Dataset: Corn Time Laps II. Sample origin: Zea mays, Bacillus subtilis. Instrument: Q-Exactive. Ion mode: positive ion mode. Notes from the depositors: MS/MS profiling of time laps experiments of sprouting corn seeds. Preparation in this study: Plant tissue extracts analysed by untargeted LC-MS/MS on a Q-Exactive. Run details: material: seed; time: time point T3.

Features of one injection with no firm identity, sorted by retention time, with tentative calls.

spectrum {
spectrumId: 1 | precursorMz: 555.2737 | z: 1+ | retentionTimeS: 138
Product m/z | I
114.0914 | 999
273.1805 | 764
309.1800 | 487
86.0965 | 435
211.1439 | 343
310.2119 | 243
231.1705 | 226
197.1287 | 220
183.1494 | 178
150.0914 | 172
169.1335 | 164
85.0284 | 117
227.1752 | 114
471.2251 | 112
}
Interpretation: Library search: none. No formula scored well. Mass differences fit C12H20O10 to 231.1705. Small ions: 86.0965 C5H12N+, 85.0284 C4H5O2+. Often a marker: 86.0965 (leucine or isoleucine immonium); isomers are possible.

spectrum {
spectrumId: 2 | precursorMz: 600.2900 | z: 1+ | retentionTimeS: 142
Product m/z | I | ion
179.0485 | 999 | C13H7O+
308.0903 | 800 | C18H14NO4+
204.1019 | 726 | C12H14NO2+
293.1126 | 680 | C14H17N2O5+
147.0440 | 616 | C9H7O2+
162.0220 | 582 | 
76.0217 | 444 | 
166.0499 | 430 | C8H8NO3+
516.2493 | 340 | C30H34N3O5+ (loss of CH8O4)
546.2596 | 301 | C31H36N3O6+ (loss of 3 H2O)
180.1018 | 300 | C10H14NO2+
150.0914 | 294 | C9H12NO+
233.0590 | 278 | C16H9O2+
273.1594 | 236 | C16H21N2O2+
}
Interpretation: C31H42N3O9+; most likely C31H41N3O9 as [M+H]+. No structure assigned. A better scan would help confirm this. Estimated probability 0.87.
Candidates for C31H41N3O9 [M+H]+, with the chance of each: O=C(C=Cc1ccc(O)cc1)NCCCN(CCCCNCC(=O)C(O)C(O)C(O)CO)C(=O)C=Cc1ccc(O)cc1 (in silico), p=0.12 | other, p=0.88

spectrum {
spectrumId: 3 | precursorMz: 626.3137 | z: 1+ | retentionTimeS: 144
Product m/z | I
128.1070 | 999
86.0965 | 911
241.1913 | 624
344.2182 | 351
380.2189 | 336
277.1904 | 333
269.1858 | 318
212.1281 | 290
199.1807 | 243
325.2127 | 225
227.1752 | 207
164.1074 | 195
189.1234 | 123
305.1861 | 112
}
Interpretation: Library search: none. No formula scored well. Small ions: 86.0965 C5H12N+. Often a marker: 86.0965 (leucine or isoleucine immonium); isomers are possible.

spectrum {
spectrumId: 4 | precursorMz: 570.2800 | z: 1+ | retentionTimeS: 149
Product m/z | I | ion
150.0914 | 999 | C9H12NO+
147.0441 | 832 | C9H7O2+
204.1022 | 721 | C12H14NO2+
516.2496 | 645 | C30H34N3O5+ (loss of 3 H2O)
370.2128 | 409 | C21H28N3O3+
570.2820 | 240 | C30H40N3O8+ precursor
275.1753 | 224 | C16H23N2O2+
204.1232 | 219 | C9H18NO4+
438.2391 | 169 | C25H32N3O4+ (loss of C5H8O4)
186.1125 | 158 | C9H16NO3+
128.1070 | 142 | C7H14NO+
86.0966 | 137 | C5H12N+
292.2014 | 124 | C16H26N3O2+
81.0337 | 100 | C5H5O+
}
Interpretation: C30H40N3O8+; most likely C30H39N3O8 as [M+H]+. No structure assigned. Estimated probability 0.73.

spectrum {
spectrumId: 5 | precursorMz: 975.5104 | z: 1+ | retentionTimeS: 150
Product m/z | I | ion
438.2390 | 999 | 
204.1020 | 492 | C12H14NO2+
292.2018 | 423 | 
454.2332 | 392 | 
502.2542 | 352 | 
147.0441 | 252 | C9H7O2+
538.2784 | 181 | 
230.1388 | 163 | 
275.1756 | 146 | 
261.1605 | 137 | 
520.2654 | 102 | 
263.1388 | 89 | C14H19N2O3+
164.1073 | 87 | C10H14NO+
484.2462 | 73 | 
}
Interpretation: Best ion formula, uncertain: C48H72N8NaO12+. This ion alone may not settle the call. Estimated probability 0.65.

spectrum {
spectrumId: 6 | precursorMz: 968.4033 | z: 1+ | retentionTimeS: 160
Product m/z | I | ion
147.0441 | 999 | C9H7O2+
177.0547 | 824 | C10H9O3+
204.1020 | 611 | C12H14NO2+
207.0653 | 444 | C11H11O4+
180.1021 | 263 | C10H14NO2+
145.0285 | 244 | C9H5O2+
150.0916 | 231 | C9H12NO+
175.0394 | 150 | C10H7O3+
914.3718 | 130 | C48H56N3O15+ (loss of 3 H2O)
273.1588 | 116 | C16H21N2O2+
884.3607 | 116 | C47H54N3O14+ (loss of CH8O4)
119.0494 | 112 | C8H7O+
216.1232 | 103 | C10H18NO4+
234.1123 | 85 | C13H16NO3+
}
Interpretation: C48H62N3O18+; most likely C24H29NO9 as [2M+NH4]+. No structure assigned. This ion alone may not settle the call. Estimated probability 0.75.

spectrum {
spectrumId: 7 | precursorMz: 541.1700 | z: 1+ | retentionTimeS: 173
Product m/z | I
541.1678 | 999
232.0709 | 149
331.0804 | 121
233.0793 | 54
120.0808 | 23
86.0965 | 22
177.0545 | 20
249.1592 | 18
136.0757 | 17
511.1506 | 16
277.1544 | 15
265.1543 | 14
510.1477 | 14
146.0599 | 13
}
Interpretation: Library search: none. No formula scored well. Small ions: 120.0808 C8H10N+, 86.0965 C5H12N+. Often a marker: 120.0808 (phenylalanine immonium); isomers are possible.

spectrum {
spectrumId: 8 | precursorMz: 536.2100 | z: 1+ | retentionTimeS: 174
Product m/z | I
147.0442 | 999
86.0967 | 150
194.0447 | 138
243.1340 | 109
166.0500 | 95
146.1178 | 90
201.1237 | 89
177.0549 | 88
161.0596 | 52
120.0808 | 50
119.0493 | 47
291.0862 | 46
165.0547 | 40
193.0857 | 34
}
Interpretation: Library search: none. Tentative formulas, best first: C24H35NNaO11+ (86% of fragment height). Small ions: 120.0808 C8H10N+, 86.0967 C5H12N+. Often a marker: 86.0967 (leucine or isoleucine immonium); isomers are possible.

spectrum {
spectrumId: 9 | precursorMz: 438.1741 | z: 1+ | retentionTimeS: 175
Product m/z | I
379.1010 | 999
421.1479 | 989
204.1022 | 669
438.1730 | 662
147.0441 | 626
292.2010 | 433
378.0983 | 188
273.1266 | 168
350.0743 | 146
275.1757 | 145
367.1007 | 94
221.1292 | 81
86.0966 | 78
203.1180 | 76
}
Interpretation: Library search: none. No formula scored well. Mass differences fit NH3 to 421.1479, C3H9N to 379.1010. Small ions: 86.0966 C5H12N+.

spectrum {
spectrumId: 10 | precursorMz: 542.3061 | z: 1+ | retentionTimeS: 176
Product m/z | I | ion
542.3048 | 999 | C24H45N3NaO9+ precursor
422.2628 | 389 | 
380.2528 | 312 | C18H35N3NaO4+ (loss of C6H10O5)
321.1786 | 209 | C15H26N2NaO4+
335.1946 | 82 | C16H28N2NaO4+
506.2848 | 66 | 
267.1681 | 58 | C12H24N2NaO3+
392.2518 | 56 | C19H35N3NaO4+ (loss of C5H10O5)
363.2247 | 35 | C18H32N2NaO4+ (loss of C6H13NO5)
299.1635 | 33 | 
293.1483 | 31 | 
86.0965 | 29 | C5H12N+
147.0440 | 18 | C9H7O2+
180.1026 | 16 | C10H14NO2+
}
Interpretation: C24H45N3NaO9+; most likely C24H45N3O9 as [M+Na]+. No structure assigned. Estimated probability 0.73.

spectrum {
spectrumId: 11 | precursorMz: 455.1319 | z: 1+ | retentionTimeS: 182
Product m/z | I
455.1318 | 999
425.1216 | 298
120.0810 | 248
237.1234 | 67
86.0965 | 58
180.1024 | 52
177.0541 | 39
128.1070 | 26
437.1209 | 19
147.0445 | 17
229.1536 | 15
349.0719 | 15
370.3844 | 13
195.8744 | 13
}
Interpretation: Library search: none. Tentative formulas, best first: C16H27N2O11S+ (89% of fragment height). Mass differences fit CH2O to 425.1216. Small ions: 120.0810 C8H10N+, 86.0965 C5H12N+. Often a marker: 120.0810 (phenylalanine immonium), 86.0965 (leucine or isoleucine immonium); isomers are possible.

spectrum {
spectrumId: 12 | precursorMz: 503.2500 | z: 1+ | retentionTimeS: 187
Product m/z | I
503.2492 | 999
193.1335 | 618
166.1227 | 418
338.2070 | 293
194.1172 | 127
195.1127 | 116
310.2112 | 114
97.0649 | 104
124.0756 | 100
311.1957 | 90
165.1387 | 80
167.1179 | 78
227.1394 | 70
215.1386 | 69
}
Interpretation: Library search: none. No formula scored well. Small ions: 165.1387 C10H17N2+.

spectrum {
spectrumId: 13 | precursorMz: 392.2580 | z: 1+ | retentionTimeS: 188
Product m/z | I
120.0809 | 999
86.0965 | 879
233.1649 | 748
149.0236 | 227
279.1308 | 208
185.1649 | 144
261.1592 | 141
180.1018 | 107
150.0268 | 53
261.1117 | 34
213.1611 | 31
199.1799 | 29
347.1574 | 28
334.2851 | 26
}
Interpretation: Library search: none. No formula scored well. Small ions: 120.0809 C8H10N+, 86.0965 C5H12N+. Often a marker: 120.0809 (phenylalanine immonium), 86.0965 (leucine or isoleucine immonium); isomers are possible.

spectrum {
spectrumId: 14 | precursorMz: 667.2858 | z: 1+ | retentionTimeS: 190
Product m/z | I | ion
177.0548 | 999 | C10H9O3+
145.0284 | 338 | C9H5O2+
209.0807 | 251 | C11H13O4+
201.0548 | 93 | C12H9O3+
265.1551 | 74 | C14H21N2O3+
149.0596 | 65 | C9H9O2+
473.2274 | 64 | C25H33N2O7+ (loss of C10H10O4)
178.0498 | 56 | C9H8NO3+
117.0335 | 50 | C8H5O+
367.1180 | 43 | C21H19O6+
162.0552 | 28 | 
355.1161 | 27 | 
191.0702 | 27 | 
181.0861 | 23 | 
}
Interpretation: Best ion formula, uncertain: C35H43N2O11+. Estimated probability 0.75.

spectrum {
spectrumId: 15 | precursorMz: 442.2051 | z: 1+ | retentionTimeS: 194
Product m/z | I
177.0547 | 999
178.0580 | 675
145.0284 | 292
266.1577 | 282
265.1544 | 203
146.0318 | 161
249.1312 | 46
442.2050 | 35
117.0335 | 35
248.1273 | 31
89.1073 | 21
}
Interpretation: [M+H]+ of C24H28N2O6; best candidate, uncertain: Diferuloyl putrescine, COc1cc(C=CC(=O)NCCCCNC(=O)C=Cc2ccc(O)c(OC)c2)ccc1O. Likely class: Cinnamic acids and derivatives. What was isolated is the M+1 isotope of that ion. Estimated probability 0.53.

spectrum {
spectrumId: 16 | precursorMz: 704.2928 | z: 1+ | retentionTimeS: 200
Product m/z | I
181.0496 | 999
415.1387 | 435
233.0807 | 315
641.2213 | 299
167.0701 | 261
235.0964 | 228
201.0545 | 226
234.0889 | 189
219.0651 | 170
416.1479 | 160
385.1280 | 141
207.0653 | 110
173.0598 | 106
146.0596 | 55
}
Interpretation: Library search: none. Tentative formulas, best first: C35H46NO14+ (100% of fragment height).

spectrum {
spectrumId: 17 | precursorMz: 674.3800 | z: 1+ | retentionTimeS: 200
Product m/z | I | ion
283.2420 | 999 | C21H31+
207.0650 | 484 | C11H11O4+
177.0553 | 320 | C10H9O3+
145.0501 | 292 | C6H9O4+
208.0687 | 268 | 
85.0285 | 268 | C4H5O2+
141.0183 | 236 | C6H5O4+
234.1131 | 203 | C13H16NO3+
146.0604 | 194 | 
127.0390 | 177 | C6H7O3+
187.1486 | 149 | C14H19+
301.2519 | 142 | C21H33O+
161.1327 | 140 | C12H17+
145.0294 | 105 | C9H5O2+
}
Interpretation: Best ion formula, uncertain: C33H56NO13+. Likely class: Steroids and steroid derivatives. Estimated probability 0.79.

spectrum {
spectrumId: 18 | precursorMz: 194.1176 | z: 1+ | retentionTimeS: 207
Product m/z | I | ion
194.1176 | 999 | C11H16NO2+ precursor
135.0441 | 536 | C8H7O2+ (loss of C3H9N)
166.0499 | 83 | 
110.0600 | 73 | C6H8NO+ (loss of C5H8O)
162.0634 | 45 | 
107.0489 | 34 | C7H7O+ (loss of C4H9NO)
95.0492 | 23 | C6H7O+ (loss of C5H9NO)
106.0731 | 22 | 
138.0548 | 22 | C7H8NO2+ (loss of C4H8)
134.0682 | 19 | 
}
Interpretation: Tentatively 2-phenyl-2-(propylamino)acetic acid, CCCNC(C(=O)O)c1ccccc1 or a related isomer (C11H15NO2, [M+H]+). Estimated probability 0.51.
Candidates for C11H15NO2 [M+H]+, with the chance of each: 2-phenyl-2-(propylamino)acetic acid, CCCNC(C(=O)O)c1ccccc1, p=0.39 | other, p=0.61

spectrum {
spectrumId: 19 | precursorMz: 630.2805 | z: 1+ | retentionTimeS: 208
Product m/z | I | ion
468.2489 | 999 | C26H34N3O5+ (loss of C9H6O3)
204.1020 | 577 | C12H14NO2+
147.0444 | 360 | C9H7O2+
177.0549 | 340 | C10H9O3+
322.2121 | 115 | C17H28N3O3+
292.2012 | 91 | C16H26N3O2+
484.2442 | 79 | C26H34N3O6+ (loss of C9H6O2)
466.2328 | 72 | C26H32N3O5+ (loss of C9H8O3)
145.0284 | 69 | C9H5O2+
450.2368 | 68 | C26H32N3O4+ (loss of C9H8O4)
275.1761 | 66 | C16H23N2O2+
393.2545 | 58 | C25H33N2O2+
163.0390 | 53 | C9H7O3+
504.5111 | 53 | 
}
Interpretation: Tentatively COc1cc(C=CC(=O)NCCCCN(CCCNC(=O)C=Cc2ccc(O)cc2)C(=O)C=Cc2ccc(O)c(O)c2)ccc1O or a related isomer (C35H39N3O8, [M+H]+). Estimated probability 0.52.
Candidates for C35H39N3O8 [M+H]+, with the chance of each: COc1cc(C=CC(=O)NCCCCN(CCCNC(=O)C=Cc2ccc(O)cc2)C(=O)C=Cc2ccc(O)c(O)c2)ccc1O, p=0.35 | COc1cc(C=CC(=O)NCCCN(CCCCNC(=O)C=Cc2ccc(O)cc2)C(=O)C=Cc2ccc(O)c(O)c2)ccc1O, p=0.18 | COc1cc(C=CC(=O)N(CCCCN(CCCN)C(=O)C=Cc2ccc(O)cc2)C(=O)C=Cc2ccc(O)c(O)c2)ccc1O, p=0.03 | other, p=0.44

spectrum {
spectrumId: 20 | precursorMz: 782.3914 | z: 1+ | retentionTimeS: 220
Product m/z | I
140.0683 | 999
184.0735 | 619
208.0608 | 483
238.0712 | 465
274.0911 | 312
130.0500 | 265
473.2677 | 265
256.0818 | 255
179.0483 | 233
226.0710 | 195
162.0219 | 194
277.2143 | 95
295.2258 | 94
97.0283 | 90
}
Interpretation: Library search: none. No formula scored well. Small ions: 130.0500 C5H8NO3+.

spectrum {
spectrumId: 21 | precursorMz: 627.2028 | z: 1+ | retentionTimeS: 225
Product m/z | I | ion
181.0497 | 999 | C9H9O4+
191.0706 | 832 | C11H11O3+
179.0340 | 688 | C9H7O4+
208.0730 | 513 | C11H12O4+•
225.0759 | 438 | C11H13O5+
226.0836 | 255 | C11H14O5+•
165.0549 | 243 | C9H9O3+
207.0650 | 204 | C11H11O4+
193.0493 | 193 | C10H9O4+
180.0779 | 191 | C10H12O3+•
151.0391 | 178 | C8H7O3+
137.0598 | 165 | C8H9O2+
219.0652 | 161 | C12H11O4+
153.0551 | 154 | C8H9O3+
}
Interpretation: Best ion formula, uncertain: C32H35O13+. A better scan would help confirm this. Estimated probability 0.84.

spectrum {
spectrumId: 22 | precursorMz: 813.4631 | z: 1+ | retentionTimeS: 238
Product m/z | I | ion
421.3469 | 999 | C30H45O+
439.3567 | 968 | C30H47O2+
177.0546 | 786 | C10H9O3+
145.0496 | 508 | C6H9O4+
127.1121 | 499 | C8H15O+
85.0287 | 460 | C4H5O2+
185.1324 | 388 | C14H17+
145.0285 | 363 | C9H5O2+
457.3681 | 343 | C30H49O3+
127.0390 | 307 | C6H7O3+
141.0185 | 275 | C6H5O4+
187.1483 | 260 | C14H19+
109.1012 | 230 | C8H13+
147.0443 | 221 | C9H7O2+
}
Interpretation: C42H69O15+; most likely C42H68O15 as [M+H]+. No structure assigned. Estimated probability 0.90.

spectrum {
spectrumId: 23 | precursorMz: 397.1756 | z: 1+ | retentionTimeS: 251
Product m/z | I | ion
230.1177 | 999 | C14H16NO2+ (loss of C8H9NO3)
280.0963 | 737 | C17H14NO3+ (loss of C5H11NO2)
236.1069 | 393 | C16H14NO+ (loss of C6H11NO4)
159.0443 | 235 | C10H7O2+
258.1122 | 221 | C15H16NO3+ (loss of C7H9NO2)
118.0862 | 205 | C5H12NO2+
140.0704 | 151 | C7H10NO2+
212.1067 | 131 | C14H14NO+ (loss of C8H11NO4)
202.1220 | 75 | C13H16NO+ (loss of C9H9NO4)
131.0492 | 72 | C9H7O+
103.0542 | 66 | C8H7+
252.1017 | 65 | C16H14NO2+ (loss of C6H11NO3)
139.0634 | 59 | 
184.1119 | 50 | C13H14N+
}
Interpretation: C22H25N2O5+; most likely C22H24N2O5 as [M+H]+. No structure assigned. Estimated probability 0.79.

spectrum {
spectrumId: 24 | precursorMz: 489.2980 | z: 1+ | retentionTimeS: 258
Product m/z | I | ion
489.2983 | 999 | C27H41N2O6+ precursor
150.0549 | 404 | C8H8NO2+
444.2734 | 226 | C26H38NO5+ (loss of CH3NO)
472.2683 | 84 | C27H38NO6+ (loss of NH3)
347.9299 | 69 | 
267.7617 | 62 | 
246.1479 | 61 | C15H20NO2+
244.8125 | 57 | 
276.9143 | 57 | 
293.2705 | 55 | 
209.9788 | 52 | 
}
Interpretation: Best ion formula, uncertain: C27H41N2O6+. A better scan would help confirm this. Estimated probability 0.89.

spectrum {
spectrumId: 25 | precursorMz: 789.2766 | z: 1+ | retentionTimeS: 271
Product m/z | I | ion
147.0439 | 999 | C9H7O2+
181.0491 | 247 | C9H9O4+
167.0699 | 130 | C9H11O3+
191.0700 | 118 | C11H11O3+
119.0487 | 79 | C8H7O+
289.0181 | 69 | C10H9O10+
376.2095 | 62 | 
262.9965 | 62 | 
322.9903 | 58 | C9H7O13+
}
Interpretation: Best ion formula, uncertain: C42H45O15+. Estimated probability 0.54.
Candidates for C42H44O15 [M+H]+, with the chance of each: COc1cc(C(O)C(COC(=O)C=Cc2ccc(O)cc2)Oc2c(OC)cc(C3OCC4C(c5cc(OC)c6c(c5)OCO6)OCC34)cc2OC)cc(OC)c1O (in silico), p=0.05 | COc1cc(C(=O)C(COC(=O)C=Cc2ccc(O)cc2)Oc2c(OC)cc(C3OCC4C(c5cc(OC)c(O)c(OC)c5)OCC34)cc2OC)cc(OC)c1O (in silico), p=0.05 | other, p=0.90

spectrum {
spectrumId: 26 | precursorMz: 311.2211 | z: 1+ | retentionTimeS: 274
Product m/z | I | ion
209.1173 | 999 | C12H17O3+ (loss of C6H14O)
237.1122 | 753 | 
275.2002 | 183 | C18H27O2+ (loss of 2 H2O)
293.2104 | 135 | C18H29O3+ (loss of H2O)
255.1226 | 128 | 
125.0964 | 95 | C8H13O+ (loss of C10H18O3)
153.0548 | 69 | C8H9O3+ (loss of C10H22O)
83.0493 | 66 | C5H7O+
293.1751 | 61 | 
149.0961 | 60 | C10H13O+ (loss of C8H18O3)
121.1012 | 53 | C9H13+ (loss of C9H18O4)
189.1128 | 50 | C9H17O4+ (loss of C9H14)
81.0701 | 50 | C6H9+
181.0498 | 49 | 
}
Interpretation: Ion formula C18H31O4+; adduct and structure open. A better scan would help confirm this. Estimated probability 0.90.

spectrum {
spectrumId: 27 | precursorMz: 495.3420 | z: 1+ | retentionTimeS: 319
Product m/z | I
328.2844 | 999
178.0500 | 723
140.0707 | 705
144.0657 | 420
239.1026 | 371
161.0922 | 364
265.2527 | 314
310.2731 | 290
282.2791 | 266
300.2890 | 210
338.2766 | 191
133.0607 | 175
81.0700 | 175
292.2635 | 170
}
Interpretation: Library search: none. No formula scored well. Mass differences fit C8H13NO5 to 292.2635. Small ions: 144.0657 C6H10NO3+, 81.0700 C6H9+.

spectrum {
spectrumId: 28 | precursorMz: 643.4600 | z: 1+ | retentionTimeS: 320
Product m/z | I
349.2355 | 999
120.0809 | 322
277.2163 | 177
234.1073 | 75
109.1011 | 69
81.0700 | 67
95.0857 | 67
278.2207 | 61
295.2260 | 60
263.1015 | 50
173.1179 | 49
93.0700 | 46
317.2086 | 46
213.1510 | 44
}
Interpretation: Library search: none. No formula scored well. Small ions: 120.0809 C8H10N+, 109.1011 C8H13+, 95.0857 C7H11+, 81.0700 C6H9+. Often a marker: 120.0809 (phenylalanine immonium); isomers are possible.

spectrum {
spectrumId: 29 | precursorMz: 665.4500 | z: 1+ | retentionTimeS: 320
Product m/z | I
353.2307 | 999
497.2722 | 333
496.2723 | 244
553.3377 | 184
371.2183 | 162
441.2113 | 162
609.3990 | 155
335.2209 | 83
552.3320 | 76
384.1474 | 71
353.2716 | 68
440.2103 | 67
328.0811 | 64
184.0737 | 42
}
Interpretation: Best ion formula, uncertain: C42H64O4P+. What was isolated is the M+2 isotope of that ion.
